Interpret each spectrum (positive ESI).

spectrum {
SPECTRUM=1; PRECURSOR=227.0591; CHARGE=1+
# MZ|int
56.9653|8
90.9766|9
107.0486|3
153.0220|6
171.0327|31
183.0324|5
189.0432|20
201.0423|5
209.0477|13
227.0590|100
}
Reads as metal adduct ion. Observed at 3.2 min.

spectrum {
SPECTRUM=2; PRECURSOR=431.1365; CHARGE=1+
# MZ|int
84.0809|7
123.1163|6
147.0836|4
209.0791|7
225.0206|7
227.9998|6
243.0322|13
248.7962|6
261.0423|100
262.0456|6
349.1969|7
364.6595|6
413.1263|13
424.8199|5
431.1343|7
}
Mass differences fit H2O to 413.1263. Low-mass fragments fit 84.0809 C5H10N+. Observed at 3.2 min.

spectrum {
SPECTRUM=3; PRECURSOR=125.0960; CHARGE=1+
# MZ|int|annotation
53.0392|1|
55.0183|15|C3H3O+
55.0547|100|C4H7+
55.9349|2|
56.0580|3|
56.9652|14|
57.0339|3|
59.0496|2|
67.0546|18|C5H7+
69.0338|6|C4H5O+
69.0702|27|C5H9+
71.9521|2|
79.0544|28|C6H7+
80.0578|2|
81.0700|47|C6H9+
82.0734|3|
83.0493|13|C5H7O+
83.0857|11|C6H11+
84.9598|48|
91.0542|3|
95.0492|1|
95.0854|1|
96.0807|3|
97.0649|1|
97.1012|45|C7H13+
98.1046|2|
102.9703|7|
105.0695|3|
107.0855|20|C8H11+
108.0891|1|
109.0648|1|
120.9808|2|
125.0960|100|precursor
}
Likely formula C8H12O ([M+H]+, ion C8H13O+). Observed at 3.2 min.

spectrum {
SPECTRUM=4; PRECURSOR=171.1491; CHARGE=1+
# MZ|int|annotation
55.0547|16|C4H7+
56.9652|6|
72.0447|63|C3H6NO+
83.0858|20|C6H11+
89.0710|96|C3H9N2O+
89.9398|5|
91.8677|7|
97.1013|6|C7H13+
107.9506|7|
125.0963|4|C8H13O+
125.9611|6|
130.9669|16|
139.0680|5|
143.0858|6|
148.9773|26|
171.1491|100|precursor
}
Likely formula C9H18N2O ([M+H]+, ion C9H19N2O+). Observed at 3.3 min.
Ranked candidates for C9H18N2O [M+H]+: 3-Cyclohexyl-1,1-dimethylurea, CN(C)C(=O)NC1CCCCC1: 49% | none of these: 51%

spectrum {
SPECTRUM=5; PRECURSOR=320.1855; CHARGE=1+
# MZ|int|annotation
211.0758|11|
239.0698|26|
302.1750|100|C18H24NO3+
303.1787|8|
309.2802|6|
320.1865|85|precursor
}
Likely formula C18H25NO4 ([M+H]+, ion C18H26NO4+). Observed at 3.3 min.

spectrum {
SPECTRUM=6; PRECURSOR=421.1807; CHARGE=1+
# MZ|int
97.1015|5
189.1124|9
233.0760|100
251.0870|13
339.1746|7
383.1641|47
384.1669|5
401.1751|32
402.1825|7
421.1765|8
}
Mass differences fit HF to 401.1751. Low-mass fragments fit 97.1015 C7H13+. Observed at 3.2 min.

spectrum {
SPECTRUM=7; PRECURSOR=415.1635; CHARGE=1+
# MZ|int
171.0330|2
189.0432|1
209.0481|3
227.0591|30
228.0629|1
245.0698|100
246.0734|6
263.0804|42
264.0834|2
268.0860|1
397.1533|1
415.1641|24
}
Unknown. Observed at 3.2 min.

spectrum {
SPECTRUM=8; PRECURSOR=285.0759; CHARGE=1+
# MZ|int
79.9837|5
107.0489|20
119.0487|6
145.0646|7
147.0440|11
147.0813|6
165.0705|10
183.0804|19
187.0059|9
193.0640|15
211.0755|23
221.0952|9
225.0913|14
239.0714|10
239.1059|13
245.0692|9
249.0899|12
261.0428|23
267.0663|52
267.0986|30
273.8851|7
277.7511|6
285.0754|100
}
Ion formula C16H13O5+; adduct and structure open. Observed at 3.2 min.

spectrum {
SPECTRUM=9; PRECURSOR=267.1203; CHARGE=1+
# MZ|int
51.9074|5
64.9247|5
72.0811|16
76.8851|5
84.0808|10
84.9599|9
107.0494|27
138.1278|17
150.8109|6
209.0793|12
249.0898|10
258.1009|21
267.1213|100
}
Low-mass fragments fit 84.0808 C5H10N+, 72.0811 C4H10N+. Observed at 3.3 min.

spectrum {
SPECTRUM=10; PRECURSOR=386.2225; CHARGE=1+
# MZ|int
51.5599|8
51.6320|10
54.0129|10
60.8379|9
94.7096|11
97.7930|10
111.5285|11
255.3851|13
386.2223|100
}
Best ion formula, uncertain: C25H28N3O+. A better scan would help confirm this. Observed at 3.2 min.

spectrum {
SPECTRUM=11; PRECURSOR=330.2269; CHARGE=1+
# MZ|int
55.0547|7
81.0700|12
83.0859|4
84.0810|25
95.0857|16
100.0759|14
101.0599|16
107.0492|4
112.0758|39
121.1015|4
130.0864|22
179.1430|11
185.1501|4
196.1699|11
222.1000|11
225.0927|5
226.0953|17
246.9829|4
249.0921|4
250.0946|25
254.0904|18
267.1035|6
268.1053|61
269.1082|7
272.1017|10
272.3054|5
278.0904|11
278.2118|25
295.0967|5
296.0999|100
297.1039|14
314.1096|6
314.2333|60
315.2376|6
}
Best ion formula, uncertain: C17H32NO5+. This ion alone may not settle the call. Much of the strong signal is not assigned to this ion. Observed at 3.4 min.

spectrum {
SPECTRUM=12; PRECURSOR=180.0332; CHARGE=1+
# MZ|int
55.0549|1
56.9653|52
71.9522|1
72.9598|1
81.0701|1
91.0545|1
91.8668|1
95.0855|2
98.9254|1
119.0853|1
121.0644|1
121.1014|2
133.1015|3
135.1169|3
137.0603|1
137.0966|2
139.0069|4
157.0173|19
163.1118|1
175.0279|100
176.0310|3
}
Reads as calcium adduct ion (CaC7H10NO2+). Observed at 3.2 min.

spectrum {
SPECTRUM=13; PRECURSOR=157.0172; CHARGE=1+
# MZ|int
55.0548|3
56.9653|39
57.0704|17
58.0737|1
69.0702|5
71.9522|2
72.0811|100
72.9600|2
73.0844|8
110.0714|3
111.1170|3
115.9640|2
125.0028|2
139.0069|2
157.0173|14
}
Reads as inorganic or metal-containing ion. A better scan would help confirm this. Observed at 3.2 min.

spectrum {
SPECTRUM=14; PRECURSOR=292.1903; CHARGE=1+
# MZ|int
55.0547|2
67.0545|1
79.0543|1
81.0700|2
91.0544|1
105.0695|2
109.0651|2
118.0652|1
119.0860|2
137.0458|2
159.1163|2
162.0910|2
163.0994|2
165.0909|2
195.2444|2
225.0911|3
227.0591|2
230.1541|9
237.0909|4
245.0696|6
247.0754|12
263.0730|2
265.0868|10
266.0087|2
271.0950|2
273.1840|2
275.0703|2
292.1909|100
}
Low-mass fragments fit 162.0910 C10H12NO+, 119.0860 C9H11+, 118.0652 C8H8N+, 109.0651 C7H9O+, 105.0695 C8H9+, 91.0544 C7H7+, 81.0700 C6H9+, 79.0543 C6H7+, 67.0545 C5H7+, 55.0547 C4H7+. Observed at 3.2 min.

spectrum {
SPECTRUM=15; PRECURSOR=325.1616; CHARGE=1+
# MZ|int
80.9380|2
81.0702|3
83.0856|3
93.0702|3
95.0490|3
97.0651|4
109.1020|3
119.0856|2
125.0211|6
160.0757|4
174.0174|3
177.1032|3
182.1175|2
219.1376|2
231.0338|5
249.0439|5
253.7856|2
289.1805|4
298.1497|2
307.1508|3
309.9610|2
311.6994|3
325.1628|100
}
Best ion formula, uncertain: C15H26NaO6+. A better scan would help confirm this. Observed at 3.4 min.

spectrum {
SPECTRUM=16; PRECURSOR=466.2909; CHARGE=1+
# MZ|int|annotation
50.0793|4|
97.1010|5|C7H13+
110.0712|79|C5H8N3+
156.0769|100|C6H10N3O2+
265.7587|5|
466.2903|49|precursor
}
Likely formula C24H39N3O6 ([M+H]+, ion C24H40N3O6+). A better scan would help confirm this. Observed at 3.4 min.

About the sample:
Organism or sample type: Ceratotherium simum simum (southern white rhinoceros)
Acquired on: Q Exactive
Sample metadata: setting: zoo; sex: female; health: healthy; method: C18 reverse phase, positive ESI, Q Exactive; material: feces; extract: methanol-water (1:1); latitude and longitude as deposited: 32.88 N, 117.23 W
Title: SD Zoo - Rhino fecal samples 2019
Keywords: Rhino, fecal
